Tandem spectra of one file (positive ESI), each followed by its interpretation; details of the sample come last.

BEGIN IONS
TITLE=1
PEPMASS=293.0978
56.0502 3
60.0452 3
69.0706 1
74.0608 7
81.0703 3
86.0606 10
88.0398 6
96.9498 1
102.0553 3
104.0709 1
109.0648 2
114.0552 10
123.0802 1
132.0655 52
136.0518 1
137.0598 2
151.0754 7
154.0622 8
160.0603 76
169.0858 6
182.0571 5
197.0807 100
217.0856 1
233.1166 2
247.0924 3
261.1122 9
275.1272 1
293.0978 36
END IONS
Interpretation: [M+H]+ of C10H16N2O8, probably EDTA, O=C(O)CN(CCN(CC(=O)O)CC(=O)O)CC(=O)O. Confidence 0.87. Retention 5.5 min.
Annotated peaks: 74.0608 C3H8NO+; 86.0606 C4H8NO+; 88.0398 C3H6NO2+; 114.0552 C5H8NO2+; 132.0655 C5H10NO3+; 151.0754 C9H11O2+; 160.0603 C6H10NO4+ from *CCN(CC(=O)O)CC(=O)O; 169.0858 C9H13O3+; 293.0978 C10H17N2O8+ precursor
Chance of each structure for C10H16N2O8 [M+H]+: EDTA, O=C(O)CN(CCN(CC(=O)O)CC(=O)O)CC(=O)O 0.87; something else 0.13

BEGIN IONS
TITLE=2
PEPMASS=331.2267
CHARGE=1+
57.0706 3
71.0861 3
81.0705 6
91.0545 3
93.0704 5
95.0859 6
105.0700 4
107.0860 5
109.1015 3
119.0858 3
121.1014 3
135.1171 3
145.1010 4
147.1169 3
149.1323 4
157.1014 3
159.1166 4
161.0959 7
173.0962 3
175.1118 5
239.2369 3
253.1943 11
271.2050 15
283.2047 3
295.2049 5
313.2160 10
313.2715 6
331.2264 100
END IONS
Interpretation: The ion is C21H31O3+. Confidence 1.00. Retention 5.5 min.
Annotated peaks: 57.0706 C4H9+; 71.0861 C5H11+; 81.0705 C6H9+; 91.0545 C7H7+; 93.0704 C7H9+; 95.0859 C7H11+; 105.0700 C8H9+; 107.0860 C8H11+; 109.1015 C8H13+; 119.0858 C9H11+; 121.1014 C9H13+; 135.1171 C10H15+; 145.1010 C11H13+; 147.1169 C11H15+; 149.1323 C11H17+; 157.1014 C12H13+; 159.1166 C12H15+; 161.0959 C11H13O+; 173.0962 C12H13O+; 175.1118 C12H15O+; 331.2264 C21H31O3+ precursor
Chance of each structure for C21H30O3 [M+H]+: CC(=O)OC1CCC2(C)C(CCC3C4=CCC(=O)C4(C)CCC32)C1 0.10; CC(=O)OC1CCC2(C)C(CCC3C4=CC(=O)CC4(C)CCC32)C1 0.07; CC(=O)OC1CCC2(C)C(CCC3C4CCC(=O)C(C)=C4CC32)C1 0.05; CC(=O)OC1CCC2(C)C3=CC(=O)C4(C)CCCC4C3CCC2C1 0.04; something else 0.74

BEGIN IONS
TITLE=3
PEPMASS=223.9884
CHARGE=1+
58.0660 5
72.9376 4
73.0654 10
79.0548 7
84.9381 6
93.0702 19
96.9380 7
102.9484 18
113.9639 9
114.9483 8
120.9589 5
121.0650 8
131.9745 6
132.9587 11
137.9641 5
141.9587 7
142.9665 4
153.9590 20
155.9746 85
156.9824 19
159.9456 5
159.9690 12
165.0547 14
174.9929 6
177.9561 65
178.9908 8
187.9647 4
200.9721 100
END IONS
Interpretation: Reads as inorganic or metal-containing ion. Confidence 0.80. Retention 5.6 min.

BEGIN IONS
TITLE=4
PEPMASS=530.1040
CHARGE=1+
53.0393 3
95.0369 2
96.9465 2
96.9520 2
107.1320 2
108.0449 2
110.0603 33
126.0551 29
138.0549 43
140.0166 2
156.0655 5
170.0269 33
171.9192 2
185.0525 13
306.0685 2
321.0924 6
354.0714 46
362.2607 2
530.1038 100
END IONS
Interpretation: Small ions: 156.0655 C7H10NO3+, 126.0551 C6H8NO2+, 110.0603 C6H8NO+. Formula: undetermined. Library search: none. Retention 5.3 min.

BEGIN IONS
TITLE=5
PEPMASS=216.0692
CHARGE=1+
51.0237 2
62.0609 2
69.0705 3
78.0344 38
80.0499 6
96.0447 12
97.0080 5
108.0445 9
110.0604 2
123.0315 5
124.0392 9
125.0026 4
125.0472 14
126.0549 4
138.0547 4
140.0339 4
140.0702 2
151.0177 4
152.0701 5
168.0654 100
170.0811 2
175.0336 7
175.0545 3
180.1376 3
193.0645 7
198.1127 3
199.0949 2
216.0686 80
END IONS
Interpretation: Ion formula probably C9H14NO3S+. This ion alone may not settle the call. Confidence 0.58. Retention 5.4 min.
Annotated peaks: 78.0344 C5H4N+; 80.0499 C5H6N+; 96.0447 C5H6NO+; 108.0445 C6H6NO+; 124.0392 C6H6NO2+ loss of C3H8OS; 125.0472 C6H7NO2+•; 152.0701 C8H10NO2+ loss of CH4OS; 168.0654 C8H10NO3+ loss of CH4S; 216.0686 C9H14NO3S+ precursor

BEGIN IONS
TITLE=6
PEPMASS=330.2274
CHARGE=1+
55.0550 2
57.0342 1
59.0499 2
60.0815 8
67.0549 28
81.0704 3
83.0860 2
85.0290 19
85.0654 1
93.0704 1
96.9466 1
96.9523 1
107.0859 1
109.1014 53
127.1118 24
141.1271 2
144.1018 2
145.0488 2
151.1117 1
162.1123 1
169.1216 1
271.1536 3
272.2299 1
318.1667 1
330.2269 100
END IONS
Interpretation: Likely formula C17H31NO5 ([M+H]+, ion C17H32NO5+). Confidence 0.90. Retention 5.6 min.
Annotated peaks: 60.0815 C3H10N+; 67.0549 C5H7+; 81.0704 C6H9+; 83.0860 C6H11+; 85.0290 C4H5O2+; 109.1014 C8H13+; 127.1118 C8H15O+; 141.1271 C9H17O+; 144.1018 C7H14NO2+; 330.2269 C17H32NO5+ precursor

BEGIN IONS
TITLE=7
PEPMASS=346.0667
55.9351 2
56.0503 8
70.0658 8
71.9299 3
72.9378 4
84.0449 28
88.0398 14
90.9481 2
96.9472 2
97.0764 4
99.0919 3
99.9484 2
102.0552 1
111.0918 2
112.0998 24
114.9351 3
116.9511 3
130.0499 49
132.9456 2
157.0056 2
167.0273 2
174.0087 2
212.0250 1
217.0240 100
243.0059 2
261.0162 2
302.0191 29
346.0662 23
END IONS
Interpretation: Neutral losses: C5H7NO3 to 217.0240. Small ions: 130.0499 C5H8NO3+, 88.0398 C3H6NO2+, 84.0449 C4H6NO+, 70.0658 C4H8N+. Formula: undetermined. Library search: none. Retention 5.6 min.

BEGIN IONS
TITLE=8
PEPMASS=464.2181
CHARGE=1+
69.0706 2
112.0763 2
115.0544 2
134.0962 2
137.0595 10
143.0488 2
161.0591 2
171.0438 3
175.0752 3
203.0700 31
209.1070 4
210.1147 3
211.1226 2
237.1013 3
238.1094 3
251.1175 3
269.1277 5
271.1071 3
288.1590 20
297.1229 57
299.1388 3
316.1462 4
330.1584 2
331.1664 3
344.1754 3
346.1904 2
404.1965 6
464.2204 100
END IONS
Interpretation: Likely formula C26H29N3O5 ([M+H]+, ion C26H30N3O5+). Retention 5.7 min.

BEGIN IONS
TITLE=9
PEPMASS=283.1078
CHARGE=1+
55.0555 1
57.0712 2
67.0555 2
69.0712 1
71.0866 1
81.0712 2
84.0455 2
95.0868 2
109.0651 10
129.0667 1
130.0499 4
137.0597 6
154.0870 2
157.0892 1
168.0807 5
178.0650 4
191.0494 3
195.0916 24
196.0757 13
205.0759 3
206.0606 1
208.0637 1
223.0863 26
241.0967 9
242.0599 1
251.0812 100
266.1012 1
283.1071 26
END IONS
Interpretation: Likely formula C16H14N2O3 ([M+H]+, ion C16H15N2O3+). Retention 5.5 min.

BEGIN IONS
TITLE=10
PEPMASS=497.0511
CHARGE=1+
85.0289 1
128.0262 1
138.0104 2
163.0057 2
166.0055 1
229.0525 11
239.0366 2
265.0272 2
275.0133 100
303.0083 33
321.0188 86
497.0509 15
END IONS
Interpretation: The ion is C21H19Cl2N2O8+. Confidence 0.99. Retention 5.9 min.
Annotated peaks: 229.0525 C13H10ClN2+; 497.0509 C21H19Cl2N2O8+ precursor

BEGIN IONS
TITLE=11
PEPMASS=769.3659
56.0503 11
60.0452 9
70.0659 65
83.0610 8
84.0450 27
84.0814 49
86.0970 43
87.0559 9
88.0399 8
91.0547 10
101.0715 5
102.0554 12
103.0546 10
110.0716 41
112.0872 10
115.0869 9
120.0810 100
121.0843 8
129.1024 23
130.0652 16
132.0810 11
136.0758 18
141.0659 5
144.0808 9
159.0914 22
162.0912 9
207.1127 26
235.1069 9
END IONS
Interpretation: Small ions: 144.0808 C10H10N+, 141.0659 C6H9N2O2+, 136.0758 C8H10NO+, 132.0810 C9H10N+, 130.0652 C9H8N+, 129.1024 C6H13N2O+, 120.0810 C8H10N+, 115.0869 C5H11N2O+, 112.0872 C5H10N3+, 110.0716 C5H8N3+, 103.0546 C8H7+, 102.0554 C4H8NO2+, 101.0715 C4H9N2O+, 91.0547 C7H7+, 88.0399 C3H6NO2+, 87.0559 C3H7N2O+, 86.0970 C5H12N+, 84.0814 C5H10N+, 84.0450 C4H6NO+, 83.0610 C4H7N2+, 70.0659 C4H8N+. Formula: undetermined. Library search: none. Retention 5.6 min.

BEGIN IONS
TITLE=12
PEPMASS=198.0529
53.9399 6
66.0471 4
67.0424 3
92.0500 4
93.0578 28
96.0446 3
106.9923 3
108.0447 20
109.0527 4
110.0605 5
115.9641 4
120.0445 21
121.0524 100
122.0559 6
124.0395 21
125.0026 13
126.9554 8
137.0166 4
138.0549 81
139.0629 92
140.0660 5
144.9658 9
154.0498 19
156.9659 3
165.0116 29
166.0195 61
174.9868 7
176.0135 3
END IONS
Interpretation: Ion formula probably C10H9NNaO2+. This ion alone may not settle the call. Confidence 0.57. Retention 5.8 min.
Annotated peaks: 92.0500 C6H6N+; 93.0578 C6H7N+•; 108.0447 C6H6NO+ loss of C4H3NaO; 110.0605 C6H8NO+ loss of C4HNaO; 120.0445 C7H6NO+ loss of C3H3NaO; 121.0524 C7H7NO+•; 124.0395 C6H6NO2+ loss of C4H3Na; 138.0549 C7H8NO2+ loss of C3HNa

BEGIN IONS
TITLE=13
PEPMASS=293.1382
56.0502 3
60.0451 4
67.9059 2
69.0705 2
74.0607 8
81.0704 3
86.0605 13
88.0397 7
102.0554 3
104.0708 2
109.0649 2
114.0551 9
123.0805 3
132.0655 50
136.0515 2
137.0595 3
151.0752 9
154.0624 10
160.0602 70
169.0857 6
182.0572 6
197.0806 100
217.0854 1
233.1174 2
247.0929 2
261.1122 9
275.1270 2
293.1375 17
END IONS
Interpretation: Ion formula probably C16H21O5+. This ion alone may not settle the call. Retention 5.5 min.

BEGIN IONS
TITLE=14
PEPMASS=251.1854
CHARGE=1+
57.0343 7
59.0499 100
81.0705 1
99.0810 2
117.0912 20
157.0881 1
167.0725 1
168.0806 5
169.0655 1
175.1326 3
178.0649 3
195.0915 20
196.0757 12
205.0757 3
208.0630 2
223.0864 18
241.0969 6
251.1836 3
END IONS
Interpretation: Likely formula C12H26O5 ([M+H]+, ion C12H27O5+). A better scan would help confirm this. Confidence 0.93. Retention 5.5 min.
Annotated peaks: 57.0343 C3H5O+; 59.0499 C3H7O+; 117.0912 C6H13O2+; 251.1836 C12H27O5+ precursor
Chance of each structure for C12H26O5 [M+H]+: Tetrapropylene glycol, CC(O)COC(C)COC(C)COC(C)CO 0.48; CC(O)COCC(C)OC(C)COCC(C)O 0.06; 1-[2-[2-(2-hydroxypropoxy)propoxy]propoxy]propan-2-ol, CC(O)COCC(C)OCC(C)OCC(C)O 0.05; 3-[3-[3-(3-hydroxypropoxy)propoxy]propoxy]propan-1-ol, OCCCOCCCOCCCOCCCO 0.03; something else 0.38

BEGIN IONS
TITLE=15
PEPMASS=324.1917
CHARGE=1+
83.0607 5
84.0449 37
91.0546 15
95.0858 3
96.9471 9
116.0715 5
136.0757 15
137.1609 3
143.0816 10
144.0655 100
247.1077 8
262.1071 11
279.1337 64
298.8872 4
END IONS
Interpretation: Small ions: 144.0655 C6H10NO3+, 143.0816 C6H11N2O2+, 136.0757 C8H10NO+, 91.0546 C7H7+, 84.0449 C4H6NO+, 83.0607 C4H7N2+. Formula: undetermined. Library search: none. Retention 5.5 min.

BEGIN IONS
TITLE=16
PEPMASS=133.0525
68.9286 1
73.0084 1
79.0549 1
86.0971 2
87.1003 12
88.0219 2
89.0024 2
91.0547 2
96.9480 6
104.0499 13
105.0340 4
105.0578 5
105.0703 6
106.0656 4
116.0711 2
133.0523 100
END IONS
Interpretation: Neutral losses: CO to 105.0578. Small ions: 104.0499 C7H6N+, 91.0547 C7H7+, 79.0549 C6H7+. Formula: undetermined. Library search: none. Retention 5.4 min.

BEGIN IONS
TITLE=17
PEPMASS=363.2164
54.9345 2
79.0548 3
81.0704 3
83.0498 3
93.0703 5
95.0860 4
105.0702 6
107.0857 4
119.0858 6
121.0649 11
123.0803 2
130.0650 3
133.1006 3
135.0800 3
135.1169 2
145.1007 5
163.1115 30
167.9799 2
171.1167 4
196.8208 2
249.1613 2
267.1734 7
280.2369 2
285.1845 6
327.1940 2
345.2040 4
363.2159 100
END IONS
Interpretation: Likely formula C21H30O5 ([M+H]+, ion C21H31O5+). Confidence 0.94. Retention 5.7 min.
Annotated peaks: 79.0548 C6H7+; 81.0704 C6H9+; 83.0498 C5H7O+; 93.0703 C7H9+; 95.0860 C7H11+; 105.0702 C8H9+; 107.0857 C8H11+; 119.0858 C9H11+; 121.0649 C8H9O+; 123.0803 C8H11O+; 135.0800 C9H11O+; 135.1169 C10H15+; 145.1007 C11H13+; 163.1115 C11H15O+; 171.1167 C13H15+; 363.2159 C21H31O5+ precursor
Chance of each structure for C21H30O5 [M+H]+: CC12CCC(=O)C=C1CCC1C2C(=O)CC2(C)C1CCC2(O)C(O)CO 0.16; CC(=O)C1C(O)C(O)C2C3CCC4=CC(=O)CCC4(C)C3C(O)CC12C 0.03; CC12CCC(=O)C=C1CCC1C2C(=O)CC2(C)C(C(O)CO)CCC12O 0.03; something else 0.78

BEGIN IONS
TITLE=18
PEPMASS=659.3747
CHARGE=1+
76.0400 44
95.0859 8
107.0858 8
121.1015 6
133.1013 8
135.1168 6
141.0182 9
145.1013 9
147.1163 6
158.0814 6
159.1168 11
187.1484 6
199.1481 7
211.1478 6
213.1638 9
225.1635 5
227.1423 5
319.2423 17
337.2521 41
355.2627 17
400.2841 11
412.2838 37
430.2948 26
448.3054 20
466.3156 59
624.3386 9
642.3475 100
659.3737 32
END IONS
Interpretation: The ion is C32H55N2O12+. Confidence 0.98. Retention 5.9 min.
Annotated peaks: 76.0400 C2H6NO2+; 95.0859 C7H11+; 107.0858 C8H11+; 121.1015 C9H13+; 133.1013 C10H13+; 135.1168 C10H15+; 141.0182 C6H5O4+; 145.1013 C11H13+; 158.0814 C7H12NO3+; 159.1168 C12H15+; 187.1484 C14H19+; 199.1481 C15H19+; 211.1478 C16H19+; 213.1638 C16H21+; 319.2423 C24H31+; 412.2838 C23H40O6+•; 624.3386 C32H50NO11+ loss of H2O + NH3; 659.3737 C32H55N2O12+ precursor

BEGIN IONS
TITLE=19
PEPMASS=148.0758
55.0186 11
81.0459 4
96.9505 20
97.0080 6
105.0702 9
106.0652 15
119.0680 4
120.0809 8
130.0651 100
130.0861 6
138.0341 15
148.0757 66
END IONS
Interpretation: Likely formula C9H9NO ([M+H]+, ion C9H10NO+). Confidence 0.72. Retention 5.9 min.
Annotated peaks: 55.0186 C3H3O+ loss of C6H7N; 105.0702 C8H9+ loss of HNCO; 106.0652 C7H8N+ loss of C2H2O; 120.0809 C8H10N+ loss of CO; 130.0651 C9H8N+ loss of H2O; 148.0757 C9H10NO+ precursor

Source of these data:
Source: Homo sapiens
Study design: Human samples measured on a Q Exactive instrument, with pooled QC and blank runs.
Method: Q Exactive
Title: data grenoble-08-06-2020-blabla
Tags: chu
